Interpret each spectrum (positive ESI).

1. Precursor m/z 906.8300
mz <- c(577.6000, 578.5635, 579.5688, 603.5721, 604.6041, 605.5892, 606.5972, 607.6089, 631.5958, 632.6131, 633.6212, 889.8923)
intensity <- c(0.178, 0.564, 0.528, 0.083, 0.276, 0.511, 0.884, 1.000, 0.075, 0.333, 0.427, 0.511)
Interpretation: Best ion formula, uncertain: C57H110NO6+. The selected precursor is its M+2 isotope peak. Observed at 4201 s.

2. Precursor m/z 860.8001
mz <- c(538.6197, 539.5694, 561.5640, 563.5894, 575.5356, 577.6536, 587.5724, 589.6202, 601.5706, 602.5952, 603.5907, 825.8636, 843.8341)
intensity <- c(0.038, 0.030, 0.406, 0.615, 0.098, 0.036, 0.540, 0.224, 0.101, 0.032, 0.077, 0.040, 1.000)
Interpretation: Best ion formula, uncertain: C55H106NO5+. This scan alone may not settle the call. Observed at 4191 s.

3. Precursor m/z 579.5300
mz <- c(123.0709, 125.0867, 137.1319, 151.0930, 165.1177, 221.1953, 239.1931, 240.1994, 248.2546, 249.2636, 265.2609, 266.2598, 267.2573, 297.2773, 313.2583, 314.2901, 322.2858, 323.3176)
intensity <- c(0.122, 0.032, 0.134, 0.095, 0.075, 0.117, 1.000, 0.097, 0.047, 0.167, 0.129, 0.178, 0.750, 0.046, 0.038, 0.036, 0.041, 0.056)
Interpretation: The ion is C37H71O4+. This scan alone may not settle the call. Observed at 4233 s.

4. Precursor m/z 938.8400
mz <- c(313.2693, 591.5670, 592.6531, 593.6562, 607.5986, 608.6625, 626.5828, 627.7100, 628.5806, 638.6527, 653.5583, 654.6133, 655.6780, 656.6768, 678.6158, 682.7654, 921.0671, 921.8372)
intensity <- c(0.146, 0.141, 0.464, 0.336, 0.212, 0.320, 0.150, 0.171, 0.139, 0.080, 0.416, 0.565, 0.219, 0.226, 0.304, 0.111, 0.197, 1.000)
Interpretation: Best ion formula, uncertain: C61H110NO5+. The selected precursor is its M+2 isotope peak. Observed at 4213 s.

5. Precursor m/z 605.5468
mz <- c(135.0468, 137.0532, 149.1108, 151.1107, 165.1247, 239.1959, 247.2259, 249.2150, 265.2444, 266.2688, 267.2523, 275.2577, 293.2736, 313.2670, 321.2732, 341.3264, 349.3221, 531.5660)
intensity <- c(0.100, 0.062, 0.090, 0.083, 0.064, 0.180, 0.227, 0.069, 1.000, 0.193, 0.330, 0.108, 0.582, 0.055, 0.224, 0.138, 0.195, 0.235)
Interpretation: The ion is C39H73O4+. This scan alone may not settle the call. Observed at 4204 s.

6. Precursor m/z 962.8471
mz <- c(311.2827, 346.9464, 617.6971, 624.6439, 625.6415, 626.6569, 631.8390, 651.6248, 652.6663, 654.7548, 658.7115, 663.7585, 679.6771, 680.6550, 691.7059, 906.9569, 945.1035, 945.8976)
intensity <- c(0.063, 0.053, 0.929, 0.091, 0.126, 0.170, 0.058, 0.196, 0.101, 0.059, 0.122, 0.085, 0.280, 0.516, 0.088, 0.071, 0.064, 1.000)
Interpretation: Best ion formula, uncertain: C63H112NO5+. This ion alone may not settle the call. Observed at 4206 s.

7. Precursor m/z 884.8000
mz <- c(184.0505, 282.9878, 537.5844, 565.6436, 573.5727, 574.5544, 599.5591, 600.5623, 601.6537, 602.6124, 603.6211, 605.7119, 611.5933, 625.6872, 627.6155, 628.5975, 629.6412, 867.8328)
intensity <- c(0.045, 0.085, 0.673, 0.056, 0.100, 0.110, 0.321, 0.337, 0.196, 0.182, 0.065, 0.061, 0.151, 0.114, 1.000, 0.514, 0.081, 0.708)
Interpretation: Best ion formula, uncertain: C57H106NO5+. This scan alone may not settle the call. Estimated probability 0.70. Observed at 4214 s.
Fragment ions: 611.5933 C39H79O4+; 599.5591 C37H75O5+; 574.5544 C38H72NO2+

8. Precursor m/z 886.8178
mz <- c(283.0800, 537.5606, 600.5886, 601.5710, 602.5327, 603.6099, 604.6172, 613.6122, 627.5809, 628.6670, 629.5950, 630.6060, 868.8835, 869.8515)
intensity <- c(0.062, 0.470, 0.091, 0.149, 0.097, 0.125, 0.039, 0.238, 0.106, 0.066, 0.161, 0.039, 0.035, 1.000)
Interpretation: Best ion formula, uncertain: C57H108NO5+. This scan alone may not settle the call. Observed at 4236 s.

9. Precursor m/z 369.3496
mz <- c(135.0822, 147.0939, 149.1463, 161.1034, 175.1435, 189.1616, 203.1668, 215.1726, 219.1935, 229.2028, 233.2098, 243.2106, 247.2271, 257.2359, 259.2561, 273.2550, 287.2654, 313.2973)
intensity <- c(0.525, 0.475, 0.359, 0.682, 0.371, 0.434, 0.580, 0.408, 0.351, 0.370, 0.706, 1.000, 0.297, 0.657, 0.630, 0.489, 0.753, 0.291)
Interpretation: Best ion formula, uncertain: C27H45+. Much of the strong signal is not assigned to this ion. Observed at 4238 s.

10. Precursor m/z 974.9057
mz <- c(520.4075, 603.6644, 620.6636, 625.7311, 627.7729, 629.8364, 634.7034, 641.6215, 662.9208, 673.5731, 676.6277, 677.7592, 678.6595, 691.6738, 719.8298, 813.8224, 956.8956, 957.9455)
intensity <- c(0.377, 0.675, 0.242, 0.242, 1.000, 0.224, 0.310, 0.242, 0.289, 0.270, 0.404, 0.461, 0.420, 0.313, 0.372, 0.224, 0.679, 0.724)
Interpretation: Best ion formula, uncertain: C62H120NO6+. Observed at 4219 s.

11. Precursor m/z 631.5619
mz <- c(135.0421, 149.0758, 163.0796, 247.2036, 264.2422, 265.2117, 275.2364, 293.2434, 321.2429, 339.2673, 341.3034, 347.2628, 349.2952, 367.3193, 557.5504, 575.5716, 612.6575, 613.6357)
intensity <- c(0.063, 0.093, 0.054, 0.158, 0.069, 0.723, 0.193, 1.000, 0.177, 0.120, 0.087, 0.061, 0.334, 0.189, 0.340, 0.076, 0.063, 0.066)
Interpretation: The ion is C41H75O4+. This scan alone may not settle the call. Observed at 4211 s.

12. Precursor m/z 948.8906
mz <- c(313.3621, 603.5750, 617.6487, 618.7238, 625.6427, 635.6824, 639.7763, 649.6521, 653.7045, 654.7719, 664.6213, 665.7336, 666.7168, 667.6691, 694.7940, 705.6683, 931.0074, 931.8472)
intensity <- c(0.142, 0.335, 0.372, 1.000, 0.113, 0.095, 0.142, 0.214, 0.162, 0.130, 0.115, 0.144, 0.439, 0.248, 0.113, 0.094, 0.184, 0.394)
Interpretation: Best ion formula, uncertain: C60H118NO6+. Observed at 4234 s.

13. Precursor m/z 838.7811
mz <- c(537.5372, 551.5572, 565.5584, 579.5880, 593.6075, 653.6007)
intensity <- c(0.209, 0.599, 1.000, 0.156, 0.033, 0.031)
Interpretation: The ion is C52H104NO6+. This scan alone may not settle the call. Observed at 4227 s.

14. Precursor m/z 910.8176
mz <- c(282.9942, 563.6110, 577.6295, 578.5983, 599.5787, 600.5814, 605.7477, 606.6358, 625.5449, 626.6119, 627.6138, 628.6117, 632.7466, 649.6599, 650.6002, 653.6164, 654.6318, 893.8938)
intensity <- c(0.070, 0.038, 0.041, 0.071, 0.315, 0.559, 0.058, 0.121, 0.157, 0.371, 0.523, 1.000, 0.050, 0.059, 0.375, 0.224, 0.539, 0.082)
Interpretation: Best ion formula, uncertain: C59H108NO5+. This scan alone may not settle the call. Observed at 4202 s.

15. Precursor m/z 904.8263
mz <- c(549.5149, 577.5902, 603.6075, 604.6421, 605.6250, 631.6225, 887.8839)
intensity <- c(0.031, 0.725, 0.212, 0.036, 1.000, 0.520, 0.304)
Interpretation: Best ion formula, uncertain: C57H110NO6+. Estimated probability 0.61. Observed at 4194 s.
Fragment ions: 603.6075 C41H79O2+; 577.5902 C39H77O2+

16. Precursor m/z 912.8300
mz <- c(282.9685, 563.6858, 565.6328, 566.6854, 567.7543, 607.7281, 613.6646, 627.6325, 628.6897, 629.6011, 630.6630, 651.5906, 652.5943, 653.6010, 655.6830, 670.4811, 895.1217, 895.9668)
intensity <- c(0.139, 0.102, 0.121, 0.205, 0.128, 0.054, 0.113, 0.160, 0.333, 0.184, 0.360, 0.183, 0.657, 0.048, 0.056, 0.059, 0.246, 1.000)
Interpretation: Best ion formula, uncertain: C59H110NO5+. This scan alone may not settle the call. Observed at 4230 s.

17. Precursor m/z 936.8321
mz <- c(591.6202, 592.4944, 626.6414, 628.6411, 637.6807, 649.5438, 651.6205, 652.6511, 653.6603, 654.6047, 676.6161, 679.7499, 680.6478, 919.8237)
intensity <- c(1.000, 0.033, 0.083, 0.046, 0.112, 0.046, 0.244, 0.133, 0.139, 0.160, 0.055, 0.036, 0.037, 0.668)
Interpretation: Best ion formula, uncertain: C61H110NO5+. This scan alone may not settle the call. Observed at 4222 s.

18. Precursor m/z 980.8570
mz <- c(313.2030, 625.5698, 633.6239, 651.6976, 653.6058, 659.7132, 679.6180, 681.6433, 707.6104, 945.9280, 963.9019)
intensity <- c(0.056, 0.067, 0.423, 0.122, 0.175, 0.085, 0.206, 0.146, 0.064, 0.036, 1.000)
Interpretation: Best ion formula, uncertain: C63H114NO6+. This scan alone may not settle the call. Observed at 4207 s.

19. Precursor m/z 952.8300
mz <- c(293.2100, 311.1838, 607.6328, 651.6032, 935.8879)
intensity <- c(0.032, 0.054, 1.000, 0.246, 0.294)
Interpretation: Best ion formula, uncertain: C61H110NO6+. Observed at 4197 s.

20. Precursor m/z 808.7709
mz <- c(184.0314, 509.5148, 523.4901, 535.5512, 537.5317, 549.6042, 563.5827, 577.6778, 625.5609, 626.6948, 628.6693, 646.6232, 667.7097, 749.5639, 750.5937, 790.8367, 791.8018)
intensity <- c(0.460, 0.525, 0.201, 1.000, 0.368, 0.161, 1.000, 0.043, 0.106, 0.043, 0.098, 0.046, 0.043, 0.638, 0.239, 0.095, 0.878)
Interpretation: Best ion formula, uncertain: C51H102NO5+. This scan alone may not settle the call. Observed at 4188 s.

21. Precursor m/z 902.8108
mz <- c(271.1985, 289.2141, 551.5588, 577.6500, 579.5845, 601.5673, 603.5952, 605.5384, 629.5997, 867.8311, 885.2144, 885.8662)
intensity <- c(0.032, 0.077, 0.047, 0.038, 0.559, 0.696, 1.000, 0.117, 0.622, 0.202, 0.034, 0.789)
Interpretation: Best ion formula, uncertain: C57H108NO6+. Observed at 4187 s.

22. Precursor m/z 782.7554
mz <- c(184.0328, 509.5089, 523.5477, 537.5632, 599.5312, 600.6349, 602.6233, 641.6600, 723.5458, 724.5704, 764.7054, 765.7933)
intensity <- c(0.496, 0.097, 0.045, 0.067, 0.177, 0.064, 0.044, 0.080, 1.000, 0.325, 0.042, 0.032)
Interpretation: Best ion formula, uncertain: C49H100NO5+. This scan alone may not settle the call. Much of the strong signal is not assigned to this ion. Observed at 4218 s.

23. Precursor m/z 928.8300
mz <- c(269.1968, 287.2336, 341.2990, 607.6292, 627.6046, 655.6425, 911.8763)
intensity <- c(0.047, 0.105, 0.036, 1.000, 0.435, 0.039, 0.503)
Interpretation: Best ion formula, uncertain: C59H110NO6+. This scan alone may not settle the call. Observed at 4225 s.

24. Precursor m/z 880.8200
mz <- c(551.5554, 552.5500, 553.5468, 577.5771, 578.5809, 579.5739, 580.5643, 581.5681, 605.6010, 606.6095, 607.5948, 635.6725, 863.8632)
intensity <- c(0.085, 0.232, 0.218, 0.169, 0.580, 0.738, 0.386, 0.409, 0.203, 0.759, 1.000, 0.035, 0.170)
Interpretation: Best ion formula, uncertain: C55H108NO6+. The selected precursor is its M+2 isotope peak. Observed at 4216 s.

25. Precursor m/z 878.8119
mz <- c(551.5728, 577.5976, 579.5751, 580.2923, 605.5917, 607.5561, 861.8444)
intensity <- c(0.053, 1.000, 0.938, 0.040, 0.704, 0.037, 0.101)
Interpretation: The ion is C55H108NO6+. This scan alone may not settle the call. Observed at 4246 s.

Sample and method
Sample origin: Homo sapiens
Mass spectrometer: LTQ Orbitrap Velos
Preparation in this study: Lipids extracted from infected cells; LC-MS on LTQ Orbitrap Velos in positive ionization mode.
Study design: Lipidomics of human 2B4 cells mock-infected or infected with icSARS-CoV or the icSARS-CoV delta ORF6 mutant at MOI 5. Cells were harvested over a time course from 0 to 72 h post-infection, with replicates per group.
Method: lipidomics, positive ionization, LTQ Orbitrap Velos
Strain: 2B4
Dose: MOI 5
Material: cells
Treatment: icSARS-CoV infection
Time: 72 h post-infection
Title: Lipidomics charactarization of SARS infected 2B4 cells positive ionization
